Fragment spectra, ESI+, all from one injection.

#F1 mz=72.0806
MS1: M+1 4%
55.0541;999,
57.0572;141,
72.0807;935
Composition C4H10N+; not identified further. May be an in-source fragment. Confidence 1.00. Retention 10.3 min. CE 50.

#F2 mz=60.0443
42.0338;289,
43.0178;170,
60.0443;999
Fragment formulas: 43.0178 C2H3O+, 42.0338 C2H4N+. Composition C2H6NO+; not identified further. May be an in-source fragment. Confidence 0.99. Retention 10.3 min. CE 50.

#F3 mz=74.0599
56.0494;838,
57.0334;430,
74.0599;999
Main product ions: 57.0334 C3H5O+, 56.0494 C3H6N+. Composition C3H8NO+; not identified further. May be an in-source fragment. Confidence 1.00. Retention 10.4 min. CE 50.

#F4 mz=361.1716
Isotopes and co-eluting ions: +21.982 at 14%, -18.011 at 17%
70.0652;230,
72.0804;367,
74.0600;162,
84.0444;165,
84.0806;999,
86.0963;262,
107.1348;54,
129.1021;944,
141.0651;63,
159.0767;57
Ion formula probably C14H25N4O7+. This spectrum alone may not be enough to confirm it. Confidence 0.83. Retention 10.4 min. CE 50.

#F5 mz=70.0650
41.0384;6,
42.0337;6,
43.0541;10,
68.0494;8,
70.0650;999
Composition C4H8N+; not identified further. May be an in-source fragment. Confidence 0.99. Retention 10.4 min. CE 50.

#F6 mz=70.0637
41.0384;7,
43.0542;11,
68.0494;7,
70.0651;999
Peaks explained: 43.0542 C3H7+, 41.0384 C3H5+. Ion formula probably C4H8N+. Confidence 0.88. Retention 10.3 min. CE 50.

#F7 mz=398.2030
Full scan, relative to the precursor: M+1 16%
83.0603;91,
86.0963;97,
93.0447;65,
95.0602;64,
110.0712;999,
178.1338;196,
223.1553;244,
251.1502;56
Peaks explained: 223.1553 C11H19N4O+, 178.1338 C10H16N3+, 110.0712 C5H8N3+, 93.0447 C5H5N2+, 86.0963 C5H12N+, 83.0603 C4H7N2+. [M+H]+ of C17H27N5O6; a weak lead is CCC(C)C(NC(=O)C(N)Cc1cnc[nH]1)C(=O)NC(CCC(=O)O)C(=O)O or something close to it. Class: Polypeptides. Confidence 0.52. Retention 10.4 min. CE 50.
Candidates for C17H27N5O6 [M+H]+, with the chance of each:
CCC(C)C(NC(=O)C(N)Cc1cnc[nH]1)C(=O)NC(CCC(=O)O)C(=O)O 0.40
CC(C)CC(NC(=O)C(N)Cc1cnc[nH]1)C(=O)NC(CCC(=O)O)C(=O)O 0.08
none of these 0.52

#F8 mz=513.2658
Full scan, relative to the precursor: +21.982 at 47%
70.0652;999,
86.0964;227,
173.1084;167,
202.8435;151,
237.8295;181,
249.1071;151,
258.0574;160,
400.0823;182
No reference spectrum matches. No confident formula. Small ions: 86.0964 C5H12N+, 70.0652 C4H8N+. Possible markers: 86.0964 (leucine or isoleucine immonium), 70.0652 (proline immonium). Retention 10.3 min. CE 50.

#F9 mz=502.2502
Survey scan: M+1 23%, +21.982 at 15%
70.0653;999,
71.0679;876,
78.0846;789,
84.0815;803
Composition C21H36N5O9+; not identified further. Class: Polypeptides. This scan alone may not settle the call. Confidence 0.97. Retention 10.3 min. CE 50.

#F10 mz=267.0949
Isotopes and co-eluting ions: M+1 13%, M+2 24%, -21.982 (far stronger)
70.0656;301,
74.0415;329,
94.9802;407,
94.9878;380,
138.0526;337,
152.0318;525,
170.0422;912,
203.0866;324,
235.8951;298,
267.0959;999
Likely formula C10H16N2O5 ([M+Na]+, ion C10H16N2NaO5+). This scan alone may not settle the call. Confidence 0.92. Retention 10.3 min. CE 50.

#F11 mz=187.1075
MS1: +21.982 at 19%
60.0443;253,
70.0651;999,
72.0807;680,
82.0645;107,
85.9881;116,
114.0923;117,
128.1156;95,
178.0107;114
Assigned ions: 72.0807 C4H10N+, 70.0651 C4H8N+. [M+H]+ of C8H14N2O3; a weak lead is Alanyl-proline, CC(N)C(=O)N1CCCC1C(=O)O or something close to it. Class: Carboxylic acids and derivatives. Confidence 0.58. Retention 10.3 min. CE 50.
Candidates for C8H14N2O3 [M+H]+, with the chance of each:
Alanyl-proline, CC(N)C(=O)N1CCCC1C(=O)O 0.58
none of these 0.42

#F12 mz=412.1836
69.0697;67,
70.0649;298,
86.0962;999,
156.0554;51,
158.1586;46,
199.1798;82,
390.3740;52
Peaks explained: 199.1798 C11H23N2O+, 86.0962 C5H12N+, 70.0649 C4H8N+. Ion formula probably C15H31N3O8P+. Confidence 0.68. Retention 10.4 min. CE 50.

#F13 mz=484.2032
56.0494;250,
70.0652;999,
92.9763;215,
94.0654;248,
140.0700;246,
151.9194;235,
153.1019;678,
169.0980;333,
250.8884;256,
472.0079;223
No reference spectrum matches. No confident formula. Small ions: 153.1019 C8H13N2O+, 70.0652 C4H8N+, 56.0494 C3H6N+. Possible markers: 70.0652 (proline immonium). Retention 10.3 min. CE 50.

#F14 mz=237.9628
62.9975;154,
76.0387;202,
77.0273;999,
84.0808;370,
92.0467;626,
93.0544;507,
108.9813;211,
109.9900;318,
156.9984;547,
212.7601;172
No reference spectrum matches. No confident formula. Retention 10.4 min. CE 50.

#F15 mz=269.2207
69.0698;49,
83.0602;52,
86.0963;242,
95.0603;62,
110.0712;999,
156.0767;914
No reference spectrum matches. No confident formula. Small ions: 95.0603 C5H7N2+, 86.0963 C5H12N+, 83.0602 C4H7N2+. Possible markers: 86.0963 (leucine or isoleucine immonium). The spectrum may be mixed. Retention 10.3 min. CE 50.

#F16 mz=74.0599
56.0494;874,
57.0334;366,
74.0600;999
Fragments: 57.0334 C3H5O+, 56.0494 C3H6N+. Likely formula C3H7NO ([M+H]+, ion C3H8NO+). Confidence 0.89. Retention 10.3 min. CE 50.
Candidates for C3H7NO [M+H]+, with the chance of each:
Aminoacetone, CC(=O)CN 0.39
Propanamide, CCC(N)=O 0.09
2-aminoprop-2-en-1-ol, C=C(N)CO 0.03
none of these 0.49

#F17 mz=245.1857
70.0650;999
Likely formula C12H24N2O3 ([M+H]+, ion C12H25N2O3+). Class: Carboxylic acids and derivatives. This scan alone may not settle the call. Confidence 0.88. The spectrum may be mixed. Retention 10.3 min. CE 50.

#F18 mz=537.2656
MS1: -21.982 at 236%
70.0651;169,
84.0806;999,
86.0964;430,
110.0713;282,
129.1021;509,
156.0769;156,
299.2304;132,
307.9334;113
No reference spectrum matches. No confident formula. Small ions: 129.1021 C6H13N2O+, 86.0964 C5H12N+, 84.0806 C5H10N+. Possible markers: 86.0964 (leucine or isoleucine immonium), 84.0806 (lysine or pipecolate immonium). Retention 10.4 min. CE 50.

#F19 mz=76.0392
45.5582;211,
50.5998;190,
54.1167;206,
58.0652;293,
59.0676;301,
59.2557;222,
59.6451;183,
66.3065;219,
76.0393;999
Ion formula probably C2H6NO2+. Much of the strong signal is not assigned to this ion. Retention 10.4 min. CE 50.

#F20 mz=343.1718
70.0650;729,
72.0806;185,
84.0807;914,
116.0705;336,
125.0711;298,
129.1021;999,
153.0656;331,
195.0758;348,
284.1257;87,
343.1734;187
Ion formula probably C13H23N6O5+. This spectrum alone may not be enough to confirm it. Confidence 0.77. The spectrum may be mixed. Retention 10.4 min. CE 50.

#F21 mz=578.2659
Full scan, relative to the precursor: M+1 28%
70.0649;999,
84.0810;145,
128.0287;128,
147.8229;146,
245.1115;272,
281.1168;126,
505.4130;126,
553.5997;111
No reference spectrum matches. Tentative formulas, best first: C30H39F3N3O3S+ (71% of fragment height). Small ions: 84.0810 C5H10N+, 70.0649 C4H8N+. Possible markers: 70.0649 (proline immonium). Retention 10.4 min. CE 50.

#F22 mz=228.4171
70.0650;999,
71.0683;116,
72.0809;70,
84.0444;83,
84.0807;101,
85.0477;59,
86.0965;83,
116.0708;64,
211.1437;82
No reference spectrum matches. No confident formula. The spectrum may be mixed. Retention 10.4 min. CE 50.

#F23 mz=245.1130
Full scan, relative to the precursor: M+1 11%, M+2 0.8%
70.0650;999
Likely formula C10H16N2O5 ([M+H]+, ion C10H17N2O5+). Class: Carboxylic acids and derivatives. This scan alone may not settle the call. Confidence 0.74. Retention 10.3 min. CE 50.
Candidates, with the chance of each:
Prolylglutamic acid, O=C(O)CCC(NC(=O)C1CCCN1)C(=O)O as [M+H]+ 0.25
CC(CO)C(N)C(=O)NC(CCC(=O)O)C(=O)O as [M+H-H2O]+ (in silico) 0.03
none of these 0.72

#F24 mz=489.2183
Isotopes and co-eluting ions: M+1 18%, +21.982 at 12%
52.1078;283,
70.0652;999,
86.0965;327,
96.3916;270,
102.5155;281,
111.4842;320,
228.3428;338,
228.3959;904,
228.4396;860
Composition C20H33N4O10+; not identified further. Another ion of the same compound would help confirm this. Much of the strong signal is not assigned to this ion. Retention 10.3 min. CE 50.

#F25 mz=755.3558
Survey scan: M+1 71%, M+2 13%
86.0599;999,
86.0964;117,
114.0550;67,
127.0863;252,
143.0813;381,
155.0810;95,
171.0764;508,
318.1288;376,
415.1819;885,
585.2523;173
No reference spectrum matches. No confident formula. Small ions: 171.0764 C7H11N2O3+, 143.0813 C6H11N2O2+, 86.0599 C4H8NO+. Retention 10.3 min. CE 50.

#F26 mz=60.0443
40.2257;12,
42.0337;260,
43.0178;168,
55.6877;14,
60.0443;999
Main product ions: 43.0178 C2H3O+, 42.0337 C2H4N+. Composition C2H6NO+; not identified further. May be an in-source fragment. Confidence 0.99. Retention 10.4 min. CE 50.

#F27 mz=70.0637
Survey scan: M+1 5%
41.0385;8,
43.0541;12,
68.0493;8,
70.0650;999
Main product ions: 43.0541 C3H7+, 41.0385 C3H5+. Ion formula probably C4H8N+. Confidence 0.88. Retention 10.4 min. CE 50.

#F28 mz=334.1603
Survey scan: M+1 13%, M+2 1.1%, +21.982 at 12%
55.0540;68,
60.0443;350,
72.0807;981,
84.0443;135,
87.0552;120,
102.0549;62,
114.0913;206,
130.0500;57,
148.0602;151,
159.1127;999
Fragment formulas: 159.1127 C7H15N2O2+, 148.0602 C5H10NO4+, 114.0913 C6H12NO+, 84.0443 C4H6NO+, 72.0807 C4H10N+, 60.0443 C2H6NO+. [M+H]+ of C13H23N3O7; a weak lead is Ser-Val-Glu, CC(C)C(NC(=O)C(N)CO)C(=O)NC(CCC(=O)O)C(=O)O or something close to it. Confidence 0.58. Retention 10.4 min. CE 50.
Candidates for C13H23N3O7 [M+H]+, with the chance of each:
Ser-Val-Glu, CC(C)C(NC(=O)C(N)CO)C(=O)NC(CCC(=O)O)C(=O)O 0.58
none of these 0.42

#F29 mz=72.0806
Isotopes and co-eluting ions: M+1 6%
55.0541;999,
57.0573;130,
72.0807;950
Composition C4H10N+; not identified further. May be an in-source fragment. Confidence 1.00. Retention 10.4 min. CE 50.

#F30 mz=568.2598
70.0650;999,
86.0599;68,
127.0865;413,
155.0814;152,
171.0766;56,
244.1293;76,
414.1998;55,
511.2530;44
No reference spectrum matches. No confident formula. Small ions: 155.0814 C7H11N2O2+, 127.0865 C6H11N2O+, 70.0650 C4H8N+. Possible markers: 70.0650 (proline immonium). The spectrum may be mixed. Retention 10.3 min. CE 50.

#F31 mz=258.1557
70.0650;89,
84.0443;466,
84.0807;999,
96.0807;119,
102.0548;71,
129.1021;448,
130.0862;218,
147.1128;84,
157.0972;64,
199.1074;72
Assigned ions: 130.0862 C6H12NO2+, 129.1021 C6H13N2O+, 96.0807 C6H10N+, 84.0807 C5H10N+, 84.0443 C4H6NO+, 70.0650 C4H8N+. Ion formula probably C10H20N5O3+. Class: Carboxylic acids and derivatives. Confidence 0.53. The spectrum may be mixed. Retention 10.4 min. CE 50.

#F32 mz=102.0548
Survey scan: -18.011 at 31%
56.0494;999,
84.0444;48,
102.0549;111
Main product ions: 84.0444 C4H6NO+, 56.0494 C3H6N+. Composition C4H8NO2+; not identified further. May be an in-source fragment. Confidence 1.00. Retention 10.4 min. CE 50.

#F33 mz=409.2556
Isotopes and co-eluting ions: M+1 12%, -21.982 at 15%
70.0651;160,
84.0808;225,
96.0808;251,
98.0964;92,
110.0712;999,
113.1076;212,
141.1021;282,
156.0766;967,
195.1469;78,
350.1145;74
Fragments: 156.0766 C6H10N3O2+, 141.1021 C7H13N2O+, 110.0712 C5H8N3+. Ion formula probably C19H33N6O4+. Confidence 0.68. Retention 10.4 min. CE 50.

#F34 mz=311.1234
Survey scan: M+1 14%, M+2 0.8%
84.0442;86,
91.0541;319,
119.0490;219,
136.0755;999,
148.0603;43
[M+H]+ of C14H18N2O6; probably tyrosylglutamic acid, NC(Cc1ccc(O)cc1)C(=O)NC(CCC(=O)O)C(=O)O or a near isomer. Class: Carboxylic acids and derivatives. Confidence 0.77. Retention 10.4 min. CE 50.
Candidates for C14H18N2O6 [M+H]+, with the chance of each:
tyrosylglutamic acid, NC(Cc1ccc(O)cc1)C(=O)NC(CCC(=O)O)C(=O)O 0.77
none of these 0.23

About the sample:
MS platform: Thermo Orbitrap Exploris 240
Run type: pooled QC
Run details: material: Bacterial cells
Data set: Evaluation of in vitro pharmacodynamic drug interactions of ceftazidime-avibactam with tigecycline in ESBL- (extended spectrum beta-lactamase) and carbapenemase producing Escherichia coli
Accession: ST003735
